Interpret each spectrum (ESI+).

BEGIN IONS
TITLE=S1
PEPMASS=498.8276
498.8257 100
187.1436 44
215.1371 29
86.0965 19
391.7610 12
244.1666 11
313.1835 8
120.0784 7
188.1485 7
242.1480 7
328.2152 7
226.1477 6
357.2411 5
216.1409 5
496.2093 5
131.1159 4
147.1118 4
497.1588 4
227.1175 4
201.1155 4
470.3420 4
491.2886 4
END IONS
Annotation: Low-mass fragments fit 86.0965 C5H12N+. No formula scored well. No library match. Retention time: 3.7 min.

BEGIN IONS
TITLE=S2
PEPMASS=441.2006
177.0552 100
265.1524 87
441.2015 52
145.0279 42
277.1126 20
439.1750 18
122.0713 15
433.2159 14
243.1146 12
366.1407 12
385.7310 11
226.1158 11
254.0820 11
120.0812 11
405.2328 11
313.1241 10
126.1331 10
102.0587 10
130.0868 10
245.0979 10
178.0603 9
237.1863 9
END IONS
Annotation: [M+H]+ of C24H28N2O6; probably Diferuloyl putrescine, COc1cc(C=CC(=O)NCCCCNC(=O)C=Cc2ccc(O)c(OC)c2)ccc1O or a near isomer. Likely class: Cinnamic acids and derivatives. Estimated probability 0.75. Retention time: 3.7 min.
Candidates for C24H28N2O6 [M+H]+, with the chance of each: 43% Diferuloyl putrescine, COc1cc(C=CC(=O)NCCCCNC(=O)C=Cc2ccc(O)c(OC)c2)ccc1O; 8% COc1ccc(C=CC(=O)NCCCCNC(=O)C=Cc2ccc(OC)c(O)c2)cc1O; 49% something else
Annotated peaks: 120.0812 C8H10N+; 130.0868 C6H12NO2+; 145.0279 C9H5O2+; 177.0552 C10H9O3+; 243.1146 C19H15+; 254.0820 C15H12NO3+; 265.1524 C14H21N2O3+; 441.2015 C24H29N2O6+ precursor

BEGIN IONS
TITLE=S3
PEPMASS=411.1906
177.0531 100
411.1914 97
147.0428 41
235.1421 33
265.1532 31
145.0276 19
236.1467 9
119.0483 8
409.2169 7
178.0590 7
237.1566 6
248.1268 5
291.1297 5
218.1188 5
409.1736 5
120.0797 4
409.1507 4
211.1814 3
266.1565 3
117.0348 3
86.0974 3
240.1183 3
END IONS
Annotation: Tentatively COc1cc(C=CC(=O)NCCCCNC(=O)C=Cc2ccc(O)cc2)ccc1O (C23H26N2O5, [M+H]+). Likely class: Cinnamic acids and derivatives. Estimated probability 0.51. Retention time: 3.8 min.
Candidates for C23H26N2O5 [M+H]+, with the chance of each: 51% COc1cc(C=CC(=O)NCCCCNC(=O)C=Cc2ccc(O)cc2)ccc1O; 4% Coumaroyl feruloylputrescine, COc1cc(C=CC(=O)N(CCCCN)C(=O)C=Cc2ccc(O)cc2)ccc1O; 45% something else
Annotated peaks: 119.0483 C8H7O+; 120.0797 C8H10N+; 145.0276 C9H5O2+; 147.0428 C9H7O2+; 177.0531 C10H9O3+; 235.1421 C13H19N2O2+; 237.1566 C13H21N2O2+; 248.1268 C14H18NO3+; 265.1532 C14H21N2O3+; 291.1297 C15H19N2O4+; 411.1914 C23H27N2O5+ precursor

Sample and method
Species: Mus musculus
Mass spectrometer: maXis
Method: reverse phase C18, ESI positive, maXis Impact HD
Time: 5 months
Strain: C57Bl/6
Extract: ethanol-water (9:1)
Material: feces
Health: FVB, NASH driven HCC
Treatment: high-fat diet
Antibiotics: none
Dataset: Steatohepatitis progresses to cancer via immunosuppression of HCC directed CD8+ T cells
